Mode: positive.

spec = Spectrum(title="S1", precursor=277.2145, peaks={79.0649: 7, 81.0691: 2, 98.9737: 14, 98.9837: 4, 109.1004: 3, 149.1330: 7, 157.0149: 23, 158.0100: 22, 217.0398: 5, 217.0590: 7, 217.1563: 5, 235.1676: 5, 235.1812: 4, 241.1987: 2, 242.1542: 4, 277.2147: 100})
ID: Mass differences fit C3H6 to 235.1676. Small ions: 109.1004 C8H13+, 81.0691 C6H9+. Retention 9.5 min.

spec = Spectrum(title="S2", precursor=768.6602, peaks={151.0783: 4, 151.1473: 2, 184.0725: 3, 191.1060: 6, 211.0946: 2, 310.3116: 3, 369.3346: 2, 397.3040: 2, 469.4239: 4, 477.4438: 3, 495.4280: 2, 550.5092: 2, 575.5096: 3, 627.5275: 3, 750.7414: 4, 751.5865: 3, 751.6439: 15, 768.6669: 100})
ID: Small ions: 151.1473 C11H19+. Retention 9.5 min.

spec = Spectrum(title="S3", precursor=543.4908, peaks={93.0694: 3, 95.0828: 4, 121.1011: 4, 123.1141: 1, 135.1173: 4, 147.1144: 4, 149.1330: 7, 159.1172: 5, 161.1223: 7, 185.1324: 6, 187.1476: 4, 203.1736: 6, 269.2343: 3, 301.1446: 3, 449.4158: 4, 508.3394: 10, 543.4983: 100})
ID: Small ions: 159.1172 C12H15+, 149.1330 C11H17+, 135.1173 C10H15+, 121.1011 C9H13+, 93.0694 C7H9+. Retention 9.7 min.

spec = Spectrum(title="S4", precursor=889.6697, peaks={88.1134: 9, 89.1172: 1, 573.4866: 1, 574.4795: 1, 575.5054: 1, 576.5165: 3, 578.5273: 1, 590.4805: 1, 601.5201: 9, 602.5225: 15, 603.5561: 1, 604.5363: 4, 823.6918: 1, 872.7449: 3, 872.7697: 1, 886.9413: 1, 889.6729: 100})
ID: Best ion formula, uncertain: C55H94KO6+. This ion alone may not settle the call. Retention 9.9 min.

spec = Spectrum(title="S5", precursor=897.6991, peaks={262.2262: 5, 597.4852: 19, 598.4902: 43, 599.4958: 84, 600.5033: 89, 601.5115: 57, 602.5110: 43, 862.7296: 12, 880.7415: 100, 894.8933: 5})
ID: Ion formula C57H94NaO6+; adduct and structure open. This ion alone may not settle the call. Retention 9.9 min.

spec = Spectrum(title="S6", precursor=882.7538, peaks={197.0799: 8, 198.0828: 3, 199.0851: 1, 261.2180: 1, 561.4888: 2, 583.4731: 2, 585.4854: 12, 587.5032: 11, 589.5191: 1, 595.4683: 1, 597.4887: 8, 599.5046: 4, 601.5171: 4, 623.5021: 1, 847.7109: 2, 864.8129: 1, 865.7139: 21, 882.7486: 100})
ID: Main product ions: 601.5171 C39H69O4+, 599.5046 C39H67O4+, 597.4887 C39H65O4+, 587.5032 C38H67O4+, 585.4854 C38H65O4+, 197.0799 C10H13O4+. Ion formula C56H100NO6+; adduct and structure open. Retention 10.0 min.

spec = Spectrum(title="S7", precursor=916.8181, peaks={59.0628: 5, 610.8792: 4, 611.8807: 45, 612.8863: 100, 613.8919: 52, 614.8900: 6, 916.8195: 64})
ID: Best ion formula, uncertain: C58H108NO6+. The selected precursor is its M+2 isotope peak. Retention 10.4 min.

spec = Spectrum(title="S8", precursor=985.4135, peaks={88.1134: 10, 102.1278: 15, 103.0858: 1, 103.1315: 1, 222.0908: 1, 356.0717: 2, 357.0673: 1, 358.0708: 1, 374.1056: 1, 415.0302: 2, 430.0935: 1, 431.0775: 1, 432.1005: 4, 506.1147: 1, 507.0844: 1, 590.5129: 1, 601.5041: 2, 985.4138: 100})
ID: Small ions: 103.0858 C4H11N2O+, 102.1278 C6H16N+. Retention 10.5 min.

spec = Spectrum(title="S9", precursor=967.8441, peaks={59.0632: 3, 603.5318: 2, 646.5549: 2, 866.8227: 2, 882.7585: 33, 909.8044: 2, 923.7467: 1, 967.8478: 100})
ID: Best ion formula, uncertain: C61H111N2O6+. This ion alone may not settle the call. Retention 10.6 min.

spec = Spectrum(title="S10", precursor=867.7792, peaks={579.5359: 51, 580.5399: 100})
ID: Best ion formula, uncertain: C55H104NaO5+. Retention 11.0 min.

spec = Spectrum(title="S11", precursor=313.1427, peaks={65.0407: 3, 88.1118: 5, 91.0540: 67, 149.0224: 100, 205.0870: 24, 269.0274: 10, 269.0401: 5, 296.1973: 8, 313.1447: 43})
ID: Candidate ion formulas, none certain: C14H22ClN4O2+ (52% of fragment height). Small ions: 91.0540 C7H7+. Commonly read as 91.0540 (benzyl or tropylium), though other structures fit. Retention 11.2 min.

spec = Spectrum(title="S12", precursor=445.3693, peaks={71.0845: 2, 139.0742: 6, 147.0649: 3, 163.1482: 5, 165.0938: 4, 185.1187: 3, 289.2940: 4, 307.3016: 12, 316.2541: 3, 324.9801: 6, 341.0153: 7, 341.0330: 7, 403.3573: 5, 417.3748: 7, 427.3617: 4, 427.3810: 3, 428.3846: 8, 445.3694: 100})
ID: Mass differences fit CO to 417.3748, C2H2O to 403.3573. Small ions: 163.1482 C12H19+. Retention 11.2 min.

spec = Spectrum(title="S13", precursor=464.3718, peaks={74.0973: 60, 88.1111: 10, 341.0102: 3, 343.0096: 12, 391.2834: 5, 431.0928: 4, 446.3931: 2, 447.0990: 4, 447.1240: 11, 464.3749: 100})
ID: Best ion formula, uncertain: C28H50NO4+. A better scan would help confirm this. Retention 11.2 min.

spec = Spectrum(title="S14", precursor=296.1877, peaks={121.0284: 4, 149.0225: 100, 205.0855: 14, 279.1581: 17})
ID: Fragment formulas: 279.1581 C16H23O4+, 149.0225 C8H5O3+, 121.0284 C7H5O2+. Likely Dibutyl phthalate, CCCCOC(=O)c1ccccc1C(=O)OCCCC or a close isomer (C16H22O4, [M+NH4]+). Class: Benzene and substituted derivatives. Retention 11.4 min.
Structure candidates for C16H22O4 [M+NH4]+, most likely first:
Dibutyl phthalate, CCCCOC(=O)c1ccccc1C(=O)OCCCC 0.45
Diisobutyl phthalate, CC(C)COC(=O)c1ccccc1C(=O)OCC(C)C 0.03
not listed 0.52

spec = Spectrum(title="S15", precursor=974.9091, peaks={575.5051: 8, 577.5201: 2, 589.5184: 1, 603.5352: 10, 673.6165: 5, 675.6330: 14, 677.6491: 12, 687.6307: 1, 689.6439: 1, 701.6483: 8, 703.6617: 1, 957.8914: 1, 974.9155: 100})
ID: Main product ions: 603.5352 C39H71O4+, 577.5201 C37H69O4+, 575.5051 C37H67O4+. Ion formula C62H120NO6+; adduct and structure open. Retention 11.5 min.

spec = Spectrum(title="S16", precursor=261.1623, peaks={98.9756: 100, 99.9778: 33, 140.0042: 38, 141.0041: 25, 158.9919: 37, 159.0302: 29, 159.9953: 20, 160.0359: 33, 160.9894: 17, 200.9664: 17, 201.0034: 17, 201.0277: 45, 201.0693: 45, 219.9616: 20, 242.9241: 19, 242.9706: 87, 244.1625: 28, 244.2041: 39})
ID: Unknown. Retention 12.0 min.

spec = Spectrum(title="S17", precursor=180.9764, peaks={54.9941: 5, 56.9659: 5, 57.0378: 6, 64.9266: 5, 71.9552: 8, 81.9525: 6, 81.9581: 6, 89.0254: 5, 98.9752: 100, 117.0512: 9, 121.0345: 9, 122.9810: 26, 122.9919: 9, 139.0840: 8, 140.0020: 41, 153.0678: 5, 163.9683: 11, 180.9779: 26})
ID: Reads as inorganic or metal-containing ion. Retention 12.0 min.

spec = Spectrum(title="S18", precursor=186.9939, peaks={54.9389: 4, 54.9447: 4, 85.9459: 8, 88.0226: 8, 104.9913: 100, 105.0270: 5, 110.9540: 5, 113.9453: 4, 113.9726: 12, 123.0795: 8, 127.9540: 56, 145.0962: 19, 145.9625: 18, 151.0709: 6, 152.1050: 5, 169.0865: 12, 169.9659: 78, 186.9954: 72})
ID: Mass differences fit NH3 to 169.9659. Retention 12.2 min.

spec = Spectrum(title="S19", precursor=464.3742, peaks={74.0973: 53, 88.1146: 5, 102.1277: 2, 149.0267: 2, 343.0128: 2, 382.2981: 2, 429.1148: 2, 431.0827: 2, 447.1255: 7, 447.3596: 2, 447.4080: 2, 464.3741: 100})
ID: Best ion formula, uncertain: C28H50NO4+. Class: Steroids and steroid derivatives. A better scan would help confirm this. Retention 12.2 min.

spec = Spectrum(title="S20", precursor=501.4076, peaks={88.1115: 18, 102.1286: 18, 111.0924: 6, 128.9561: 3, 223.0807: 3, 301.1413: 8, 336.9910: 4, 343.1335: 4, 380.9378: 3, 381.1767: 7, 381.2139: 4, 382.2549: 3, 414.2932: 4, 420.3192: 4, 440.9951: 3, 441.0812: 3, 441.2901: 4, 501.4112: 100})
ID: Small ions: 111.0924 C6H11N2+, 88.1115 C5H14N+. Retention 12.5 min.

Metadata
Run details: method: positive mode QTOF; run type: pooled QC
Dataset: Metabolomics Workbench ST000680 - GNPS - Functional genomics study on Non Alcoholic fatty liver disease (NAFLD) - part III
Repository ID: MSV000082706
